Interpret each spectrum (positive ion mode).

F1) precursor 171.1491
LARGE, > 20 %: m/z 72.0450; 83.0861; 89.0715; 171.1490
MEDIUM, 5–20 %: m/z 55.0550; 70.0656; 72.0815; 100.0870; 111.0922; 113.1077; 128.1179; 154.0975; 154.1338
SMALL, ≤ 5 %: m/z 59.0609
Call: Fragment formulas: 89.0715 C3H9N2O+, 83.0861 C6H11+, 72.0815 C4H10N+, 72.0450 C3H6NO+. Likely formula C9H18N2O ([M+H]+, ion C9H19N2O+). It comes off at 14.0 min.
Possible structures for C9H18N2O [M+H]+ (probability): 3-Cyclohexyl-1,1-dimethylurea, CN(C)C(=O)NC1CCCCC1 (0.14); other (0.86)

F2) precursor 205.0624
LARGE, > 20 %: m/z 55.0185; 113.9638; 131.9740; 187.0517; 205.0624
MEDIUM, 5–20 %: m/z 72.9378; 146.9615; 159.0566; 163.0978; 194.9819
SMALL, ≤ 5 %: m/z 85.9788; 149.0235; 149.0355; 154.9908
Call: Mass differences fit H2O to 187.0517. It comes off at 14.0 min.

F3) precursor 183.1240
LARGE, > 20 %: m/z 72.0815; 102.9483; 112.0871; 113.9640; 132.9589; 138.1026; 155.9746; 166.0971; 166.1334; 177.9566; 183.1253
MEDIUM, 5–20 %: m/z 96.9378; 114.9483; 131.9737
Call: Composition C8H15N4O+; not identified further. Another ion of the same compound would help confirm this. Much of the strong signal is not assigned to this ion. It comes off at 14.1 min.

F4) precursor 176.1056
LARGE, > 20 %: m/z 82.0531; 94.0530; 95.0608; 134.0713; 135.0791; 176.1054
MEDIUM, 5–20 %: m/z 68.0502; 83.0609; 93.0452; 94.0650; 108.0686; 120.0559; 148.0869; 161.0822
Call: By mass alone: 161.0822 C8H9N4+, 148.0869 C8H10N3+, 134.0713 C7H8N3+, 120.0559 C6H6N3+, 94.0650 C6H8N+. It comes off at 14.1 min.

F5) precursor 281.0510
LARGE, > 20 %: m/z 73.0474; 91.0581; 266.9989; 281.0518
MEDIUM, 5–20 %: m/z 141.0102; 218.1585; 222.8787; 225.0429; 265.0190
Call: Reads as siloxane background ion. It comes off at 14.0 min.

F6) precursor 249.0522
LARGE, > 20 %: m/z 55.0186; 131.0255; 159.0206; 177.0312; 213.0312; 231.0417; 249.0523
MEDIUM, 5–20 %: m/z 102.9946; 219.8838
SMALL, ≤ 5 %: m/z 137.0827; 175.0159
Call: Main product ions: 213.0312 C9H10O4P+, 55.0186 C3H3O+. Best ion formula, uncertain: C9H14O6P+. It comes off at 14.0 min.
Possible structures for C9H15O7P [M+H-H2O]+ (probability): 3-[bis(2-carboxyethyl)phosphoryl]propanoic acid, O=C(O)CCP(=O)(CCC(=O)O)CCC(=O)O (0.30); other (0.70)

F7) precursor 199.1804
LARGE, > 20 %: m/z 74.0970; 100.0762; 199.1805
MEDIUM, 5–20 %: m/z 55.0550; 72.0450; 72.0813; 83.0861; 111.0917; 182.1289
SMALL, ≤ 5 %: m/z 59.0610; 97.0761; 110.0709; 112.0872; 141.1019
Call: Assigned ions: 100.0762 C5H10NO+, 74.0970 C4H12N+. Tentatively 3-cyclohexyl-1,1-diethylurea, CCN(CC)C(=O)NC1CCCCC1 (C11H22N2O, [M+H]+). Likely class: Organic carbonic acids and derivatives. It comes off at 14.1 min.
Possible structures for C11H22N2O [M+H]+ (probability): 3-cyclohexyl-1,1-diethylurea, CCN(CC)C(=O)NC1CCCCC1 (0.56); other (0.44)

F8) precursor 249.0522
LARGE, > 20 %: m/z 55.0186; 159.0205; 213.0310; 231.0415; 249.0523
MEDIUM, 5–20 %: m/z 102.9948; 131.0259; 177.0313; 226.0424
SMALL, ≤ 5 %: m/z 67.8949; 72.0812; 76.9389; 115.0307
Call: Main product ions: 213.0310 C9H10O4P+, 55.0186 C3H3O+. Best ion formula, uncertain: C9H14O6P+. It comes off at 14.1 min.
Possible structures for C9H15O7P [M+H-H2O]+ (probability): 3-[bis(2-carboxyethyl)phosphoryl]propanoic acid, O=C(O)CCP(=O)(CCC(=O)O)CCC(=O)O (0.30); other (0.70)

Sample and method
Source given for the study: environmental samples
Acquired on: Q Exactive HF
Study design: Comparison of three solid phase extraction sorbents (C18, HLB, PPL) for extracting dissolved organic matter from river water for non-targeted LC-MS/MS. Two water types (RH2O and aH2O) were extracted with each sorbent, alongside blanks and a QC mix.
Preparation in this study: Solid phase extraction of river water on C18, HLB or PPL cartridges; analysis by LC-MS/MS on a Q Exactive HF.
Extract: PPL solid phase extraction
Material: river water dissolved organic matter
Project: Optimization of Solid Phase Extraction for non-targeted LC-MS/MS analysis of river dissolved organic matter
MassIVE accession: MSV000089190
